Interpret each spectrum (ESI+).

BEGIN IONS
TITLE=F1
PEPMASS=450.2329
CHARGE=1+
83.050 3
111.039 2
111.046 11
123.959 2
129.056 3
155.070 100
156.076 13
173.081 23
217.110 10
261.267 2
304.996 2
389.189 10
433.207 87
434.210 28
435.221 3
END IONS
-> [M+NH4]+ of C20H32O10, probably 1,4,7,14,17,20-hexaoxacyclohexacosane-8,13,21,26-tetrone, O=C1CCCCC(=O)OCCOCCOC(=O)CCCCC(=O)OCCOCCO1. Class: Carboxylic acids and derivatives. RT = 4.2 min.
Possible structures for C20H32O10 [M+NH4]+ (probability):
- 1,4,7,14,17,20-hexaoxacyclohexacosane-8,13,21,26-tetrone, O=C1CCCCC(=O)OCCOCCOC(=O)CCCCC(=O)OCCOCCO1: 0.73
- not listed: 0.27
Annotated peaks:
- 111.046 C6H7O2+
- 155.070 C8H11O3+
- 173.081 C8H13O4+
- 433.207 C20H33O10+ loss of NH3

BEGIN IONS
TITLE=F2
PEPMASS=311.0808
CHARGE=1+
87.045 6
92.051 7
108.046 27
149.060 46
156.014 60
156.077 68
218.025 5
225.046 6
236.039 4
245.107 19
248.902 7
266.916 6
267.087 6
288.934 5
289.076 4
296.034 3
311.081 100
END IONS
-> [M+H]+ of C12H14N4O4S, probably Sulfadimethoxine, COc1cc(NS(=O)(=O)c2ccc(N)cc2)nc(OC)n1. Class: Benzene and substituted derivatives. RT = 3.9 min.
Possible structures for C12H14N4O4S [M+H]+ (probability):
- Sulfadimethoxine, COc1cc(NS(=O)(=O)c2ccc(N)cc2)nc(OC)n1: 0.75
- sulphamoprine, COc1cc(OC)nc(NS(=O)(=O)c2ccc(N)cc2)n1: 0.09
- Sulfadoxine, COc1ncnc(NS(=O)(=O)c2ccc(N)cc2)c1OC: 0.05
- not listed: 0.11
Annotated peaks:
- 87.045 C4H7O2+
- 92.051 C6H6N+ (*c1ccc(N)cc1)
- 108.046 C6H6NO+
- 149.060 C9H9O2+
- 156.077 C6H10N3O2+ (*Nc1cc(OC)nc(OC)n1)
- 218.025 C6H8N3O4S+ (*S(=O)(=O)Nc1cc(OC)nc(OC)n1)
- 225.046 C8H9N4O2S+ loss of C4H6O2
- 236.039 C11H10NO3S+ loss of CH5N3O
- 311.081 C12H15N4O4S+ precursor

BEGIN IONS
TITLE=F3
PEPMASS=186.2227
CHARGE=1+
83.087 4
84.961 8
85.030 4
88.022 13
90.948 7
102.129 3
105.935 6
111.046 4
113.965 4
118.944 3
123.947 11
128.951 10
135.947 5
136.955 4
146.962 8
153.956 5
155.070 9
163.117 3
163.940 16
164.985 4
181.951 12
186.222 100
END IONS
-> Ion formula probably C12H28N+. Possibly formed in the source. RT = 4.2 min

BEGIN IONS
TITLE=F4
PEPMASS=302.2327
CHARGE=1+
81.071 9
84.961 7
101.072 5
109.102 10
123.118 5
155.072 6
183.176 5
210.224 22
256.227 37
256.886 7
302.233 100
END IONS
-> [M+H]+ of C16H31NO4; a weak lead is 2-(undecylamino)pentanedioic acid, CCCCCCCCCCCNC(CCC(=O)O)C(=O)O or something close to it. Class: Carboxylic acids and derivatives. RT = 4.0 min.
Possible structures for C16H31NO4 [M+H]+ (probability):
- 2-(undecylamino)pentanedioic acid, CCCCCCCCCCCNC(CCC(=O)O)C(=O)O: 0.19
- Thr-C12:0, CCCCCCCCCCCC(=O)NC(C(=O)O)C(C)O: 0.05
- not listed: 0.76
Annotated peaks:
- 81.071 C6H9+
- 109.102 C8H13+
- 123.118 C9H15+
- 155.072 C8H11O3+
- 183.176 C12H23O+
- 256.227 C15H30NO2+ loss of CH2O2
- 302.233 C16H32NO4+ precursor

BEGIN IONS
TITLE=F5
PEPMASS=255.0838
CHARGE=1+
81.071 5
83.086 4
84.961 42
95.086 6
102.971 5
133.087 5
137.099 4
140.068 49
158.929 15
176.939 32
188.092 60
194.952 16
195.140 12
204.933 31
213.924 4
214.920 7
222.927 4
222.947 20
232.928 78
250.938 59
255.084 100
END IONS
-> Ion formula probably C10H16NaO6+. This ion alone may not settle the call. Some main peaks are unassigned, so the spectrum may be mixed. RT = 3.9 min

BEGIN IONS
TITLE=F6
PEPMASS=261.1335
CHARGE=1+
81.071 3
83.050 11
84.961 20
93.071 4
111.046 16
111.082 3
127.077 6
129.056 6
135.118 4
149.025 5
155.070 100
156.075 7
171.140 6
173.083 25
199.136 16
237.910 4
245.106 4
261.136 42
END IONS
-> Reads as magnesium adduct ion (MgC12H19N3O2+). RT = 4.0 min

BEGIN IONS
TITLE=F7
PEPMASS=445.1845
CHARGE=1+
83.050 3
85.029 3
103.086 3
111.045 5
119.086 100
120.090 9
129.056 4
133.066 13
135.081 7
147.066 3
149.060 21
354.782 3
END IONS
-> Ion C24H29O8+, likely [M+H]+ of C24H28O8; structure open. RT = 4.3 min.
Annotated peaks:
- 111.045 C6H7O2+
- 119.086 C9H11+
- 133.066 C9H9O+
- 135.081 C9H11O+
- 149.060 C9H9O2+

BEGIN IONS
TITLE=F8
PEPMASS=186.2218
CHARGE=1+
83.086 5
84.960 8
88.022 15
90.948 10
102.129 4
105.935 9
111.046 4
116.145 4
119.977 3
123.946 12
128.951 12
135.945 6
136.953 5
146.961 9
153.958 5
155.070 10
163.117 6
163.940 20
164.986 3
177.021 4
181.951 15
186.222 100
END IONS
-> Ion formula probably C12H28N+. Possibly formed in the source. RT = 4.0 min

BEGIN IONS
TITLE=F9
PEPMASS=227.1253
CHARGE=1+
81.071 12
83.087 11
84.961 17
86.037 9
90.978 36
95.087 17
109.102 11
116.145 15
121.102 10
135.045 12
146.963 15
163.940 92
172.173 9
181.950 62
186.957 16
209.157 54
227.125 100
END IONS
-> Reads as inorganic or metal-containing ion. A better scan would help confirm this. RT = 3.9 min

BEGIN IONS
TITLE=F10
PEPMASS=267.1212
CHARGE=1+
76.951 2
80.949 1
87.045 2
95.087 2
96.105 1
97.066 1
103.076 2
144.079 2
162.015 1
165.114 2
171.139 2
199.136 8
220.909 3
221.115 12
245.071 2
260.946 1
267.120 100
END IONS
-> By mass alone: 103.076 C5H11O2+, 97.066 C6H9O+, 95.087 C7H11+, 87.045 C4H7O2+. No confident formula. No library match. RT = 4.2 min

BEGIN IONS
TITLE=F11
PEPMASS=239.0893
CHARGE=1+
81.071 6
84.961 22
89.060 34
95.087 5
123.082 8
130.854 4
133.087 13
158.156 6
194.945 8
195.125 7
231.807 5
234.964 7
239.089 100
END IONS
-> Tentatively Lactone G (AA-DEG), O=C1CCCCC(=O)OCCOCCO1 (C10H16O5, [M+Na]+). This ion alone may not settle the call. RT = 3.9 min.
Annotated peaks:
- 81.071 C6H9+
- 89.060 C4H9O2+
- 95.087 C7H11+
- 123.082 C8H11O+
- 133.087 C6H13O3+
- 239.089 C10H16NaO5+ precursor

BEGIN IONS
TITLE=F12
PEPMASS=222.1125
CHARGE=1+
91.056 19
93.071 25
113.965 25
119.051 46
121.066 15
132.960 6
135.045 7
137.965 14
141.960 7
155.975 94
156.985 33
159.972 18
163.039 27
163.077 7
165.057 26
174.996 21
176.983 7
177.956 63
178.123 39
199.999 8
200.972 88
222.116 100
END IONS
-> Neutral losses: CO2 to 178.123, C3H9N to 163.039, C5H7NO3 to 93.071. By mass alone: 121.066 C8H9O+, 93.071 C7H9+, 91.056 C7H7+. Often a marker: 91.056 (benzyl or tropylium); isomers are possible. No confident formula. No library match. RT = 4.0 min

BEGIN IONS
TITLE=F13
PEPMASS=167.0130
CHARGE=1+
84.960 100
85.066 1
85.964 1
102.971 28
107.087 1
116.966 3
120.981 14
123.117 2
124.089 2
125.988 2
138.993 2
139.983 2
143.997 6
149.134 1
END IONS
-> Reads as inorganic or metal-containing ion. RT = 3.9 min

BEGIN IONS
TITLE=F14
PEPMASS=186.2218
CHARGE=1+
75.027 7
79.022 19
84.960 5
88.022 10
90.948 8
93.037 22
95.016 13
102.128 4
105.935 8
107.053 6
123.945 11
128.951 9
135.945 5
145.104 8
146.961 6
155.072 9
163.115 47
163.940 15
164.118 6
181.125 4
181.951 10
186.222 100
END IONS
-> Ion formula probably C12H28N+. Possibly formed in the source. Some main peaks are unassigned, so the spectrum may be mixed. RT = 3.9 min

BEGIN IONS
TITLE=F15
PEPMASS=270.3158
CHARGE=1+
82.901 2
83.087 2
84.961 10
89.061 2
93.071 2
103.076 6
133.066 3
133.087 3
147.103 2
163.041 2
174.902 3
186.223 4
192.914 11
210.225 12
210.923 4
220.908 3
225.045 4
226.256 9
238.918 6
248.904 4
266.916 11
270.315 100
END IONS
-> Ion formula probably C18H40N+. A better scan would help confirm this. RT = 4.0 min

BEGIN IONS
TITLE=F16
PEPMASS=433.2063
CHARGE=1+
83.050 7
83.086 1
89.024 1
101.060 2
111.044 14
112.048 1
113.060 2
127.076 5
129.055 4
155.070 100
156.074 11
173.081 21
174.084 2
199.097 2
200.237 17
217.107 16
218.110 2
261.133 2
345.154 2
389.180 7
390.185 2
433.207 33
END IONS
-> Tentatively 1,4,7,14,17,20-hexaoxacyclohexacosane-8,13,21,26-tetrone, O=C1CCCCC(=O)OCCOCCOC(=O)CCCCC(=O)OCCOCCO1 (C20H32O10, [M+H]+). Class: Carboxylic acids and derivatives. RT = 4.2 min.
Possible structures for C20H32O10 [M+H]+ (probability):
- 1,4,7,14,17,20-hexaoxacyclohexacosane-8,13,21,26-tetrone, O=C1CCCCC(=O)OCCOCCOC(=O)CCCCC(=O)OCCOCCO1: 0.67
- not listed: 0.33
Annotated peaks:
- 83.050 C5H7O+
- 111.044 C6H7O2+
- 127.076 C7H11O2+
- 129.055 C6H9O3+
- 155.070 C8H11O3+
- 173.081 C8H13O4+
- 217.107 C10H17O5+
- 389.180 C18H29O9+ loss of C2H4O
- 433.207 C20H33O10+ precursor

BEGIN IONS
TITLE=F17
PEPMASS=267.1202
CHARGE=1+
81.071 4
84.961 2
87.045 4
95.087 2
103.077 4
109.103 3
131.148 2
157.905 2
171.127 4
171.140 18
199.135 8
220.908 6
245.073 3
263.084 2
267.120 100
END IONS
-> By mass alone: 109.103 C8H13+, 103.077 C5H11O2+, 95.087 C7H11+, 87.045 C4H7O2+, 81.071 C6H9+. No confident formula. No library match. RT = 4.0 min

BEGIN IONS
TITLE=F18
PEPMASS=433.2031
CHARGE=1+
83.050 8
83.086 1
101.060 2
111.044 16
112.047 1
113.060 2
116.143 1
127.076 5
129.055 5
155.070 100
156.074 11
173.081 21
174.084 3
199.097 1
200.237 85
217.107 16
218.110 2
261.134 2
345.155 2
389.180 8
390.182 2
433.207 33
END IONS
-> [M+H]+ of C20H32O10; a weak lead is 1,4,7,14,17,20-hexaoxacyclohexacosane-8,13,21,26-tetrone, O=C1CCCCC(=O)OCCOCCOC(=O)CCCCC(=O)OCCOCCO1 or something close to it. RT = 4.1 min.
Possible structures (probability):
- 1,4,7,14,17,20-hexaoxacyclohexacosane-8,13,21,26-tetrone, O=C1CCCCC(=O)OCCOCCOC(=O)CCCCC(=O)OCCOCCO1 as [M+H]+: 0.39
- O=C(O)CCCCC(=O)OCCOCCOCCOCCOC(=O)CCCCC(=O)O as [M+H-H2O]+: 0.03
- not listed: 0.58
Annotated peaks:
- 83.050 C5H7O+
- 111.044 C6H7O2+
- 127.076 C7H11O2+
- 129.055 C6H9O3+
- 155.070 C8H11O3+
- 173.081 C8H13O4+
- 217.107 C10H17O5+
- 389.180 C18H29O9+ loss of C2H4O
- 433.207 C20H33O10+ precursor

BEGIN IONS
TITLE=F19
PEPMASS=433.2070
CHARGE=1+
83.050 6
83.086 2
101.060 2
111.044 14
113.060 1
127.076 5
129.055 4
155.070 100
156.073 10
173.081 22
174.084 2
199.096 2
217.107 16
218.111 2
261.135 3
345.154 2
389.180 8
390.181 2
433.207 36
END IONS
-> Tentatively 1,4,7,14,17,20-hexaoxacyclohexacosane-8,13,21,26-tetrone, O=C1CCCCC(=O)OCCOCCOC(=O)CCCCC(=O)OCCOCCO1 (C20H32O10, [M+H]+). Class: Carboxylic acids and derivatives. RT = 4.0 min.
Possible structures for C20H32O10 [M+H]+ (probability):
- 1,4,7,14,17,20-hexaoxacyclohexacosane-8,13,21,26-tetrone, O=C1CCCCC(=O)OCCOCCOC(=O)CCCCC(=O)OCCOCCO1: 0.67
- not listed: 0.33
Annotated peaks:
- 83.050 C5H7O+
- 111.044 C6H7O2+
- 127.076 C7H11O2+
- 129.055 C6H9O3+
- 155.070 C8H11O3+
- 173.081 C8H13O4+
- 217.107 C10H17O5+
- 389.180 C18H29O9+ loss of C2H4O
- 433.207 C20H33O10+ precursor

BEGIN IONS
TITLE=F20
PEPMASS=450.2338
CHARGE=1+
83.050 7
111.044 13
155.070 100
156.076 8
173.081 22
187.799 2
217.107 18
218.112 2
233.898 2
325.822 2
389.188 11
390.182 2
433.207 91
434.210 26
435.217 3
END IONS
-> [M+NH4]+ of C20H32O10, probably 1,4,7,14,17,20-hexaoxacyclohexacosane-8,13,21,26-tetrone, O=C1CCCCC(=O)OCCOCCOC(=O)CCCCC(=O)OCCOCCO1. Class: Carboxylic acids and derivatives. RT = 3.9 min.
Possible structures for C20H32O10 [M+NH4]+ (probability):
- 1,4,7,14,17,20-hexaoxacyclohexacosane-8,13,21,26-tetrone, O=C1CCCCC(=O)OCCOCCOC(=O)CCCCC(=O)OCCOCCO1: 0.74
- not listed: 0.26
Annotated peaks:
- 83.050 C5H7O+
- 111.044 C6H7O2+
- 155.070 C8H11O3+
- 173.081 C8H13O4+
- 217.107 C10H17O5+
- 433.207 C20H33O10+ loss of NH3

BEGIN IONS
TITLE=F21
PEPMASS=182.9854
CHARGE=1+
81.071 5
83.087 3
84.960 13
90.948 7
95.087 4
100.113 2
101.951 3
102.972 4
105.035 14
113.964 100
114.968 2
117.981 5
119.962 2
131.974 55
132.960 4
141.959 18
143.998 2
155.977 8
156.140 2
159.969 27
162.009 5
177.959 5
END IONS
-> Reads as inorganic or metal-containing ion. RT = 4.0 min

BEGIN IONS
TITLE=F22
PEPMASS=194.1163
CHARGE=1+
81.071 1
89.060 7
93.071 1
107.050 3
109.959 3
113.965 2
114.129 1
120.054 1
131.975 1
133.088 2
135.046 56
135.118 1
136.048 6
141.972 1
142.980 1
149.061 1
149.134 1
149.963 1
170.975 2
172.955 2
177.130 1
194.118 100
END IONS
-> Ion formula C11H16NO2+; adduct and structure open. RT = 4.2 min

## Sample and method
Organism: Homo sapiens
MS platform: Q Exactive
Study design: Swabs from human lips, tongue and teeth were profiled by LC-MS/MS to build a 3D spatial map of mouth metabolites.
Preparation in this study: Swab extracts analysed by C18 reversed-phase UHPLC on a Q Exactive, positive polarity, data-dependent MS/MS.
Material: mouth swab
Method: C18 RP-UHPLC, Q Exactive, positive mode
Title: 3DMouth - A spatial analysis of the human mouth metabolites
